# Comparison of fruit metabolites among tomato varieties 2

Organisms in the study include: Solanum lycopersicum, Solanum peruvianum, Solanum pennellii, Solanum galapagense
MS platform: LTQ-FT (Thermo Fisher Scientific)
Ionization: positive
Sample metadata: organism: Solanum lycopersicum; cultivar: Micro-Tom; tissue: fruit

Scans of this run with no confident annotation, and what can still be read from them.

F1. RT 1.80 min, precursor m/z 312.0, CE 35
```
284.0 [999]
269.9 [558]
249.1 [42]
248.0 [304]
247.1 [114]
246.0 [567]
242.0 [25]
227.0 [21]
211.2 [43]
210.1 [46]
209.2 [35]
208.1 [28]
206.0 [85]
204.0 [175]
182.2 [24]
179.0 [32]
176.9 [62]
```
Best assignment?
Reads as inorganic or metal-containing ion. This scan alone may not settle the call.

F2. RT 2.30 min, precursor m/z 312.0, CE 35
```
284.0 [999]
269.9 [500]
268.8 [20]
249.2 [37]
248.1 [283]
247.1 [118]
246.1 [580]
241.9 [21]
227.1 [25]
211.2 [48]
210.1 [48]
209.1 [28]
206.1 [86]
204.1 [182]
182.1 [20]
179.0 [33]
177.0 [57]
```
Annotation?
Reads as inorganic or metal-containing ion. This scan alone may not settle the call.

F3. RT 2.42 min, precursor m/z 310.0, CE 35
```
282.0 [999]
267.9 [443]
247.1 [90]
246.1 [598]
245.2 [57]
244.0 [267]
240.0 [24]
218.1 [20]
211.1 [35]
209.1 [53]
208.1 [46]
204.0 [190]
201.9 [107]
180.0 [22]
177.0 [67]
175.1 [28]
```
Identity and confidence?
Reads as inorganic or metal-containing ion. This scan alone may not settle the call.

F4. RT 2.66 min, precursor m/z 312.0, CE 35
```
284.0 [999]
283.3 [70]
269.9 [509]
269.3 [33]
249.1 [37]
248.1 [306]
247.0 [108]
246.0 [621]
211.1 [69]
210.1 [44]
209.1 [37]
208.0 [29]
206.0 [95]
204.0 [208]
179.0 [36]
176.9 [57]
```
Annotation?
Reads as inorganic or metal-containing ion. This scan alone may not settle the call.

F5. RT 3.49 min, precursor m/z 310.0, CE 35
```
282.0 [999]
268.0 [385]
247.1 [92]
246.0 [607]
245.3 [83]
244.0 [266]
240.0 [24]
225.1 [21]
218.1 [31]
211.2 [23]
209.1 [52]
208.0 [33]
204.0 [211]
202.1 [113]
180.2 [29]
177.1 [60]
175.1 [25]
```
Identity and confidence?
Reads as inorganic or metal-containing ion. This scan alone may not settle the call.

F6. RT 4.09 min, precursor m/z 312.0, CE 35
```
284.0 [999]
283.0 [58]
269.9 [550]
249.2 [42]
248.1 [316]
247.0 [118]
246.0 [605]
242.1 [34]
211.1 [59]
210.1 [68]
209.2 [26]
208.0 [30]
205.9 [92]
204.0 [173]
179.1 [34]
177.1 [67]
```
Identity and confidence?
Reads as inorganic or metal-containing ion. This scan alone may not settle the call.

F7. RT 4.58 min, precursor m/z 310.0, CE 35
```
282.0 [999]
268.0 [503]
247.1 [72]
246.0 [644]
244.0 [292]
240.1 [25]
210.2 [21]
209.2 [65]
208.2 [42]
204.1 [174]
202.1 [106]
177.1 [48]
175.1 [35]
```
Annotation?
Reads as inorganic or metal-containing ion. This scan alone may not settle the call.

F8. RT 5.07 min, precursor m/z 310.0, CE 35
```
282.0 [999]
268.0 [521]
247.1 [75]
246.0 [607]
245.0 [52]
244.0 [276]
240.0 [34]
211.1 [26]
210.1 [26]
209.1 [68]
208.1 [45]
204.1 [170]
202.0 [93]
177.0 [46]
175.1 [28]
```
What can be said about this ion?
Reads as inorganic or metal-containing ion. This scan alone may not settle the call.

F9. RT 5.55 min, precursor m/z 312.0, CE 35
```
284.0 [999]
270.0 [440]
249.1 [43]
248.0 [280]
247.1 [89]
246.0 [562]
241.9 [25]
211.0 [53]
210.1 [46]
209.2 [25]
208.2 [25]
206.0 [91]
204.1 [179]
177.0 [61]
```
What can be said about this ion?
Reads as inorganic or metal-containing ion. This scan alone may not settle the call.

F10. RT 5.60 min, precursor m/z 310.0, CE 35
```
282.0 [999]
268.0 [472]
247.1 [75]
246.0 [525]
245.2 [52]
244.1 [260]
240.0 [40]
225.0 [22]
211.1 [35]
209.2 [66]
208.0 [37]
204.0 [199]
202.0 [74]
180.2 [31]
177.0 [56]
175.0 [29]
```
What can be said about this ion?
Reads as inorganic or metal-containing ion. This scan alone may not settle the call.

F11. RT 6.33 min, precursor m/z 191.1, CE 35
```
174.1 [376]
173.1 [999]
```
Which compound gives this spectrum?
Tentative composition C7H15N2O4+. This scan alone may not settle the call.

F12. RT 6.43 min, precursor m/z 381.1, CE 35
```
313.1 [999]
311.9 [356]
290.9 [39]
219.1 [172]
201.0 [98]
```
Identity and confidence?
Reads as inorganic or metal-containing ion. This scan alone may not settle the call.

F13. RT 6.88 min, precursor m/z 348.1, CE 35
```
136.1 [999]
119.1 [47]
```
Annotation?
Tentative composition C10H15N5O7P+.

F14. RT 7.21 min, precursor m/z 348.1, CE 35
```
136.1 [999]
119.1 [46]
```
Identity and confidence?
Tentative composition C10H15N5O7P+.

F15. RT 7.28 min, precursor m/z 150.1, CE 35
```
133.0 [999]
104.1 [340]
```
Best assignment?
Tentative composition C5H12NO2S+.

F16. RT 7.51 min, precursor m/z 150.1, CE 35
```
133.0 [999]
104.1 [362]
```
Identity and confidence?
Tentative composition C5H12NO2S+.

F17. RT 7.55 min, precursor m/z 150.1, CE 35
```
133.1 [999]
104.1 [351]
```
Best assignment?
Tentative composition C5H12NO2S+. This scan alone may not settle the call.

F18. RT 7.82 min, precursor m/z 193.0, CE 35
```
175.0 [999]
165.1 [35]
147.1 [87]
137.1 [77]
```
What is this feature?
Tentative composition C6H9O7+.

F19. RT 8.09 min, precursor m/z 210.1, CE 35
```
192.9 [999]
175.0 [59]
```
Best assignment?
Tentative composition C6H12NO7+. Another ion of the same compound would help confirm this.
